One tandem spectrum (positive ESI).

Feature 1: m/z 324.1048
177.0526:100[C10H9O3+ (C5H9NO4 lost)] 145.0279:15[C9H5O2+ (C6H13NO5 lost)] 178.0567:13 324.1059:9[C15H18NO7+ (precursor)] 91.0546:6[C7H7+] 169.1527:6 154.0872:6[C8H12NO2+ (C7H6O5 lost)] 116.0713:6[C5H10NO2+] 191.0698:6[C11H11O3+ (C4H7NO4 lost)] 300.0449:6 161.0706:6 149.0580:5[C9H9O2+ (C6H9NO5 lost)] 203.1634:5 307.0659:5 267.0862:5[C13H15O6+ (C2H3NO lost)] 228.2372:4 175.1099:4[C12H15O+ (C3H3NO6 lost)] 283.0844:4 129.1210:4 146.0284:3 176.0597:3
ID: Composition C15H18NO7+; not identified further. This scan alone may not settle the call. Confidence 0.95. tR 1.9 min.

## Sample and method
Organism: Citrus sinensis
Instrument: maXis 4G
Sample metadata: material: leaf; extract: ethanol (100%)
Project: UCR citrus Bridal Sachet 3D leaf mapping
Keywords: citrus, orange, HLB, greening, leaf
Accession: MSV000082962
